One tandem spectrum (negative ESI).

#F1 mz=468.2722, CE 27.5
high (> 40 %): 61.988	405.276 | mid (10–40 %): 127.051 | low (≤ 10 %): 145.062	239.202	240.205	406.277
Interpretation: Fragments with one fitting formula: 145.062 C5H9N2O3-, 127.051 C5H7N2O2-. Tentative formulas, best first: C23H38N3O7- 0.09. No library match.

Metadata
Source given for the study: Pterocarpus macrocarpus
Acquired on: Q Exactive
Title: Reference metabolome of Pterocarpus macrocarpus, several tissues, redundant spectra removed
